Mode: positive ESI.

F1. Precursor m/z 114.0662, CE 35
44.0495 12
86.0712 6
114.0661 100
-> [M+H]+ of C4H7N3O, probably Creatinine, CN1CC(=O)NC1=N. Observed at 5.4 min.
Annotated peaks: 44.0495 C2H6N+ | 86.0712 C3H8N3+ | 114.0661 C4H8N3O+ precursor
Structure candidates for C4H7N3O [M+H]+, most likely first: Creatinine, CN1CC(=O)NC1=N: 0.85 | none of these: 0.15

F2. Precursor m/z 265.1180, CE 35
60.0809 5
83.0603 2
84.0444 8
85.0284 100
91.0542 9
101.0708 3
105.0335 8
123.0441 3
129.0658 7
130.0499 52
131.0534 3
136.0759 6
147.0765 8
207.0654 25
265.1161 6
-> [M+H]+ of C13H16N2O4, probably Phenylacetylglutamine, NC(=O)CCC(NC(=O)Cc1ccccc1)C(=O)O. Likely class: Carboxylic acids and derivatives. Observed at 5.4 min.
Annotated peaks: 60.0809 C3H10N+ | 84.0444 C4H6NO+ | 85.0284 C4H5O2+ | 91.0542 C7H7+ benzyl/tropylium | 105.0335 C7H5O+ | 129.0658 C5H9N2O2+ | 130.0499 C5H8NO3+ | 136.0759 C8H10NO+ | 147.0765 C5H11N2O3+ | 207.0654 C11H11O4+ | 265.1161 C13H17N2O4+ precursor
Structure candidates for C13H16N2O4 [M+H]+, most likely first: Phenylacetylglutamine, NC(=O)CCC(NC(=O)Cc1ccccc1)C(=O)O: 0.84 | none of these: 0.16

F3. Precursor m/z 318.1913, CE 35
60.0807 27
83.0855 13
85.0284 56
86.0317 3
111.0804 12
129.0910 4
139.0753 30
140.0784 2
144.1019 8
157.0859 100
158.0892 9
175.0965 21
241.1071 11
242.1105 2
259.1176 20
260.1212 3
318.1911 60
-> A weak lead: CAR 8:1;O2, C15H27NO6, [M+H]+. Observed at 5.4 min.
Annotated peaks: 60.0807 C3H10N+ | 83.0855 C6H11+ | 85.0284 C4H5O2+ | 111.0804 C7H11O+ | 129.0910 C7H13O2+ | 139.0753 C8H11O2+ | 144.1019 C7H14NO2+ | 157.0859 C8H13O3+ | 175.0965 C8H15O4+ | 241.1071 C12H17O5+ | 259.1176 C12H19O6+ | 318.1911 C15H28NO6+ precursor

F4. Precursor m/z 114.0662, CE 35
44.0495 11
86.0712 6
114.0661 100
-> [M+H]+ of C4H7N3O, probably Creatinine, CN1CC(=O)NC1=N. Observed at 5.4 min.
Annotated peaks: 44.0495 C2H6N+ | 86.0712 C3H8N3+ | 114.0661 C4H8N3O+ precursor
Structure candidates for C4H7N3O [M+H]+, most likely first: Creatinine, CN1CC(=O)NC1=N: 0.85 | none of these: 0.15

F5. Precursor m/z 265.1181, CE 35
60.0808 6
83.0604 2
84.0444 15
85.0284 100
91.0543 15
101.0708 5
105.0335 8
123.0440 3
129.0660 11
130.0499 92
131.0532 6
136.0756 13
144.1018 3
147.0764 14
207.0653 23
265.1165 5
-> [M+H]+ of C13H16N2O4, probably Phenylacetylglutamine, NC(=O)CCC(NC(=O)Cc1ccccc1)C(=O)O. Likely class: Carboxylic acids and derivatives. Observed at 5.4 min.
Annotated peaks: 60.0808 C3H10N+ | 84.0444 C4H6NO+ | 85.0284 C4H5O2+ | 91.0543 C7H7+ benzyl/tropylium | 101.0708 C4H9N2O+ | 105.0335 C7H5O+ | 129.0660 C5H9N2O2+ | 130.0499 C5H8NO3+ | 136.0756 C8H10NO+ | 147.0764 C5H11N2O3+ | 207.0653 C11H11O4+ | 265.1165 C13H17N2O4+ precursor
Structure candidates for C13H16N2O4 [M+H]+, most likely first: Phenylacetylglutamine, NC(=O)CCC(NC(=O)Cc1ccccc1)C(=O)O: 0.84 | none of these: 0.16

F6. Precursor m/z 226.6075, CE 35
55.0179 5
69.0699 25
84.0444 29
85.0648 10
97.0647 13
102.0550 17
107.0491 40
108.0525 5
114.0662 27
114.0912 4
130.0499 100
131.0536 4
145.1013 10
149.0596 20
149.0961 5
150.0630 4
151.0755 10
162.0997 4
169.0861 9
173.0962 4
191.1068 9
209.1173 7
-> No confident formula. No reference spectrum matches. Observed at 5.4 min.

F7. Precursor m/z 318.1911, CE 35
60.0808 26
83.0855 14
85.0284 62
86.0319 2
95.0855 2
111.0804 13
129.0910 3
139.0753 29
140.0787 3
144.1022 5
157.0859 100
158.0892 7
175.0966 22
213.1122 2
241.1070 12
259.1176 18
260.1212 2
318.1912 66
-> A weak lead: CAR 8:1;O2, C15H27NO6, [M+H]+. Observed at 5.5 min.
Annotated peaks: 60.0808 C3H10N+ | 83.0855 C6H11+ | 85.0284 C4H5O2+ | 111.0804 C7H11O+ | 139.0753 C8H11O2+ | 144.1022 C7H14NO2+ | 157.0859 C8H13O3+ | 175.0966 C8H15O4+ | 241.1070 C12H17O5+ | 259.1176 C12H19O6+ | 318.1912 C15H28NO6+ precursor

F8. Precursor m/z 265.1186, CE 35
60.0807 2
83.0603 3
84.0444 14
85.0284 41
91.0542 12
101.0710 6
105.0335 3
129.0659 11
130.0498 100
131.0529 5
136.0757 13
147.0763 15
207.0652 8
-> [M+H]+ of C13H16N2O4, probably Phenylacetylglutamine, NC(=O)CCC(NC(=O)Cc1ccccc1)C(=O)O. Likely class: Carboxylic acids and derivatives. Observed at 5.5 min.
Annotated peaks: 84.0444 C4H6NO+ | 85.0284 C4H5O2+ | 91.0542 C7H7+ benzyl/tropylium | 101.0710 C4H9N2O+ | 129.0659 C5H9N2O2+ | 130.0498 C5H8NO3+ | 136.0757 C8H10NO+ | 147.0763 C5H11N2O3+ | 207.0652 C11H11O4+
Structure candidates for C13H16N2O4 [M+H]+, most likely first: Phenylacetylglutamine, NC(=O)CCC(NC(=O)Cc1ccccc1)C(=O)O: 0.84 | none of these: 0.16

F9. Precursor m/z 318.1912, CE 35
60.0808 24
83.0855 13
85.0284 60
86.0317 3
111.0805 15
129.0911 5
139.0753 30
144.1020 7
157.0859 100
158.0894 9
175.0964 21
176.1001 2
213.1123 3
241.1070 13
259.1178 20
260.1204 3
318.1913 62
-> A weak lead: CAR 8:1;O2, C15H27NO6, [M+H]+. Observed at 5.5 min.
Annotated peaks: 60.0808 C3H10N+ | 83.0855 C6H11+ | 85.0284 C4H5O2+ | 111.0805 C7H11O+ | 129.0911 C7H13O2+ | 139.0753 C8H11O2+ | 144.1020 C7H14NO2+ | 157.0859 C8H13O3+ | 175.0964 C8H15O4+ | 241.1070 C12H17O5+ | 259.1178 C12H19O6+ | 318.1913 C15H28NO6+ precursor

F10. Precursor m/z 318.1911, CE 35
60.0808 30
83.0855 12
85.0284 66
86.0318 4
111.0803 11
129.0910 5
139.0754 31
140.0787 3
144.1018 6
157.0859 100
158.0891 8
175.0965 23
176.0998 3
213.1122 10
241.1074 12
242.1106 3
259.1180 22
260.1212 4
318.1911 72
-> A weak lead: CAR 8:1;O2, C15H27NO6, [M+H]+. Observed at 5.5 min.
Annotated peaks: 60.0808 C3H10N+ | 83.0855 C6H11+ | 85.0284 C4H5O2+ | 111.0803 C7H11O+ | 129.0910 C7H13O2+ | 139.0754 C8H11O2+ | 144.1018 C7H14NO2+ | 157.0859 C8H13O3+ | 175.0965 C8H15O4+ | 213.1122 C11H17O4+ | 241.1074 C12H17O5+ | 259.1180 C12H19O6+ | 318.1911 C15H28NO6+ precursor

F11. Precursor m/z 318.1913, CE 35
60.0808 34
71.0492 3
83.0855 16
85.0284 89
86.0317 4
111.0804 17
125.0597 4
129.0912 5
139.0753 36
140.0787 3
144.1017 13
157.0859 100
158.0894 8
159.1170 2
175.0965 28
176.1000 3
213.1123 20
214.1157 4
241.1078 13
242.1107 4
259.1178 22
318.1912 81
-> A weak lead: CAR 8:1;O2, C15H27NO6, [M+H]+. Observed at 5.5 min.
Annotated peaks: 60.0808 C3H10N+ | 83.0855 C6H11+ | 85.0284 C4H5O2+ | 111.0804 C7H11O+ | 125.0597 C7H9O2+ | 129.0912 C7H13O2+ | 139.0753 C8H11O2+ | 144.1017 C7H14NO2+ | 157.0859 C8H13O3+ | 175.0965 C8H15O4+ | 213.1123 C11H17O4+ | 241.1078 C12H17O5+ | 259.1178 C12H19O6+ | 318.1912 C15H28NO6+ precursor

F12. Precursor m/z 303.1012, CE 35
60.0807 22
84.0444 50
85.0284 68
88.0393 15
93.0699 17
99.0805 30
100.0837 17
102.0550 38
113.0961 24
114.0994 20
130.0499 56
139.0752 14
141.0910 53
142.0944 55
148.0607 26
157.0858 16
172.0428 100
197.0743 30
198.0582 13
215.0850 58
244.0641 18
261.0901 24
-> Ion C12H19N2O5S+, likely [M+H]+ of C12H18N2O5S; structure open. Likely class: Carboxylic acids and derivatives. Observed at 5.5 min.
Annotated peaks: 60.0807 C3H10N+ | 84.0444 C4H6NO+ | 85.0284 C4H5O2+ | 88.0393 C3H6NO2+ | 93.0699 C7H9+ | 99.0805 C6H11O+ | 102.0550 C4H8NO2+ | 113.0961 C7H13O+ | 130.0499 C5H8NO3+ | 139.0752 C8H11O2+ | 141.0910 C8H13O2+ | 148.0607 C5H10NO4+ | 157.0858 C8H13O3+ | 172.0428 C7H10NO2S+ | 197.0743 C9H13N2OS+ | 198.0582 C9H12NO2S+ | 215.0850 C9H15N2O2S+ | 244.0641 C10H14NO4S+ | 261.0901 C10H17N2O4S+

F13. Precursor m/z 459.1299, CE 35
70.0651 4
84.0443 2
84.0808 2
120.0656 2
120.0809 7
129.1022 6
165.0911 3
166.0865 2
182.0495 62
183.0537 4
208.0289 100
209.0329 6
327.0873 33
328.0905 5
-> [M+H]+ of C16H22N6O8S, probably CSc1nc(NC(=O)NC(C(=O)O)C(C)O)c2ncn(C3OC(CO)C(O)C3O)c2n1. Likely class: Purine nucleosides. Observed at 5.5 min.
Annotated peaks: 120.0809 C8H10N+ | 129.1022 C6H13N2O+ | 182.0495 C6H8N5S+ | 208.0289 C7H6N5OS+ | 327.0873 C11H15N6O4S+
Structure candidates for C16H22N6O8S [M+H]+, most likely first: CSc1nc(NC(=O)NC(C(=O)O)C(C)O)c2ncn(C3OC(CO)C(O)C3O)c2n1: 0.74 | none of these: 0.26

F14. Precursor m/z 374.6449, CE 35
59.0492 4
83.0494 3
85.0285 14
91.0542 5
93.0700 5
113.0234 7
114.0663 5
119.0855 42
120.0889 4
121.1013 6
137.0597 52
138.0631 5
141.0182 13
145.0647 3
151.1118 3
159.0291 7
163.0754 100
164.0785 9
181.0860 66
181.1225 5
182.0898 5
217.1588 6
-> Fragments with one fitting formula: 159.0291 C6H7O5+, 141.0182 C6H5O4+, 137.0597 C8H9O2+, 121.1013 C9H13+, 119.0855 C9H11+, 113.0234 C5H5O3+, 85.0285 C4H5O2+. No confident formula. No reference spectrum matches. Observed at 5.5 min.

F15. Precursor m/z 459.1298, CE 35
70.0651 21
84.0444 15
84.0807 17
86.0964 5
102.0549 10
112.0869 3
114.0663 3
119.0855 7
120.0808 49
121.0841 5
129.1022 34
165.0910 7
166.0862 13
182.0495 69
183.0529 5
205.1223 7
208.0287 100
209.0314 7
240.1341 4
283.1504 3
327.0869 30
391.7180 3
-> Tentatively CSc1nc(NC(=O)NC(C(=O)O)C(C)O)c2ncn(C3OC(CO)C(O)C3O)c2n1 (C16H22N6O8S, [M+H]+). A better scan would help confirm this. The spectrum may be mixed. Observed at 5.5 min.
Annotated peaks: 70.0651 C4H8N+ | 84.0444 C4H6NO+ | 84.0807 C5H10N+ | 86.0964 C5H12N+ | 102.0549 C4H8NO2+ | 119.0855 C9H11+ | 120.0808 C8H10N+ | 129.1022 C6H13N2O+ | 166.0862 C9H12NO2+ | 182.0495 C6H8N5S+ | 208.0287 C7H6N5OS+ | 327.0869 C11H15N6O4S+
Structure candidates for C16H22N6O8S [M+H]+, most likely first: CSc1nc(NC(=O)NC(C(=O)O)C(C)O)c2ncn(C3OC(CO)C(O)C3O)c2n1: 0.70 | none of these: 0.30

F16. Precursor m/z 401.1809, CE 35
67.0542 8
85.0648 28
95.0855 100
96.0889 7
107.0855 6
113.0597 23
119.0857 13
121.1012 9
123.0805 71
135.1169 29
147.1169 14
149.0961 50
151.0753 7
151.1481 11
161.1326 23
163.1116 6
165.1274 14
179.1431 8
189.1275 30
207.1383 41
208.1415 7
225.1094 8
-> Ion C19H29O9+, likely [M+H]+ of C19H28O9; structure open. Observed at 5.6 min.
Annotated peaks: 67.0542 C5H7+ | 85.0648 C5H9O+ | 95.0855 C7H11+ | 107.0855 C8H11+ | 113.0597 C6H9O2+ | 119.0857 C9H11+ | 121.1012 C9H13+ | 123.0805 C8H11O+ | 135.1169 C10H15+ | 147.1169 C11H15+ | 149.0961 C10H13O+ | 151.0753 C9H11O2+ | 151.1481 C11H19+ | 161.1326 C12H17+ | 163.1116 C11H15O+ | 165.1274 C11H17O+ | 179.1431 C12H19O+ | 189.1275 C13H17O+ | 207.1383 C13H19O2+

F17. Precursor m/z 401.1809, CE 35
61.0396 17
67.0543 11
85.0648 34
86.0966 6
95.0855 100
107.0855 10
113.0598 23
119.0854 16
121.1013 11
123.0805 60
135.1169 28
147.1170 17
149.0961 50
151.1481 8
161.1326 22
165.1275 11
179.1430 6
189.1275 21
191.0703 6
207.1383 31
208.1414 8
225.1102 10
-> Ion C19H29O9+, likely [M+H]+ of C19H28O9; structure open. Observed at 5.6 min.
Annotated peaks: 67.0543 C5H7+ | 85.0648 C5H9O+ | 95.0855 C7H11+ | 107.0855 C8H11+ | 113.0598 C6H9O2+ | 119.0854 C9H11+ | 121.1013 C9H13+ | 123.0805 C8H11O+ | 135.1169 C10H15+ | 147.1170 C11H15+ | 149.0961 C10H13O+ | 151.1481 C11H19+ | 161.1326 C12H17+ | 165.1275 C11H17O+ | 179.1430 C12H19O+ | 189.1275 C13H17O+ | 191.0703 C11H11O3+ | 207.1383 C13H19O2+

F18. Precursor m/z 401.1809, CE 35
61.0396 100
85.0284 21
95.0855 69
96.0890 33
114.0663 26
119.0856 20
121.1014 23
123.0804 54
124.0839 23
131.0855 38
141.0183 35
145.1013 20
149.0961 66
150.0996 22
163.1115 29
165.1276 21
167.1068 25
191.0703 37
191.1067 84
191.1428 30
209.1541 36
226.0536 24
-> Best ion formula, uncertain: C19H29O9+. Observed at 5.6 min.
Annotated peaks: 85.0284 C4H5O2+ | 95.0855 C7H11+ | 119.0856 C9H11+ | 121.1014 C9H13+ | 123.0804 C8H11O+ | 131.0855 C10H11+ | 141.0183 C6H5O4+ | 145.1013 C11H13+ | 149.0961 C10H13O+ | 163.1115 C11H15O+ | 165.1276 C11H17O+ | 167.1068 C10H15O2+ | 191.0703 C11H11O3+ | 191.1067 C12H15O2+ | 191.1428 C13H19O+ | 209.1541 C13H21O2+

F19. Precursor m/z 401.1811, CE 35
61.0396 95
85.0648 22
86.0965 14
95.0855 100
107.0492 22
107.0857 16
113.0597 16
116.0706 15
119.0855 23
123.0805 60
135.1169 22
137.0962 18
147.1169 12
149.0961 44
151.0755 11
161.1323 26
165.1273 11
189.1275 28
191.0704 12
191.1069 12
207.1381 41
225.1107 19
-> Fragments with one fitting formula: 165.1273 C11H17O+, 161.1323 C12H17+, 151.0755 C9H11O2+, 149.0961 C10H13O+, 147.1169 C11H15+, 137.0962 C9H13O+, 135.1169 C10H15+, 123.0805 C8H11O+, 119.0855 C9H11+, 116.0706 C5H10NO2+, 113.0597 C6H9O2+, 107.0857 C8H11+, 107.0492 C7H7O+, 95.0855 C7H11+, 86.0965 C5H12N+, 85.0648 C5H9O+. No confident formula. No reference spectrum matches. Observed at 5.6 min.

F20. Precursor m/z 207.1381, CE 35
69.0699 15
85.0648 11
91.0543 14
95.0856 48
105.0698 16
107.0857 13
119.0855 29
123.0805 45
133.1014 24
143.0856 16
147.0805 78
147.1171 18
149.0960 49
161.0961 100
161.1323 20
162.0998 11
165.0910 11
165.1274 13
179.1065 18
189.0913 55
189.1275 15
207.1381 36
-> Ion formula C13H19O2+; adduct and structure open. A better scan would help confirm this. Observed at 5.6 min.
Annotated peaks: 69.0699 C5H9+ | 85.0648 C5H9O+ | 91.0543 C7H7+ | 95.0856 C7H11+ | 105.0698 C8H9+ | 107.0857 C8H11+ | 119.0855 C9H11+ | 123.0805 C8H11O+ | 133.1014 C10H13+ | 143.0856 C11H11+ | 147.0805 C10H11O+ | 147.1171 C11H15+ | 149.0960 C10H13O+ | 161.0961 C11H13O+ | 161.1323 C12H17+ | 165.0910 C10H13O2+ | 165.1274 C11H17O+ | 179.1065 C11H15O2+ | 189.1275 C13H17O+ | 207.1381 C13H19O2+ precursor

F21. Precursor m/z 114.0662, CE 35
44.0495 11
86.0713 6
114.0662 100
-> [M+H]+ of C4H7N3O, probably Creatinine, CN1CC(=O)NC1=N. Observed at 5.6 min.
Annotated peaks: 44.0495 C2H6N+ | 86.0713 C3H8N3+ | 114.0662 C4H8N3O+ precursor
Structure candidates for C4H7N3O [M+H]+, most likely first: Creatinine, CN1CC(=O)NC1=N: 0.85 | none of these: 0.15

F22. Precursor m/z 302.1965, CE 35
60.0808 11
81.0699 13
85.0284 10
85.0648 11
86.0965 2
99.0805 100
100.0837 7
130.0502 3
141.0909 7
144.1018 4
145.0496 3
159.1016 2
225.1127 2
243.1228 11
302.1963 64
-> Ion C15H28NO5+, likely [M+H]+ of C15H27NO5; structure open. Likely class: Fatty Acyls. Observed at 5.6 min.
Annotated peaks: 60.0808 C3H10N+ | 81.0699 C6H9+ | 85.0284 C4H5O2+ | 85.0648 C5H9O+ | 99.0805 C6H11O+ | 141.0909 C8H13O2+ | 144.1018 C7H14NO2+ | 243.1228 C12H19O5+ | 302.1963 C15H28NO5+ precursor

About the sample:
Instrument: Thermo Orbitrap Exploris 480
Run type: pooled QC
This injection: chromatography: Reversed phase; ACQUITY UPLC HSS C18 (100 x 2.1mm,1.8um); material: Urine; sample source: Solvent Mixture
Study: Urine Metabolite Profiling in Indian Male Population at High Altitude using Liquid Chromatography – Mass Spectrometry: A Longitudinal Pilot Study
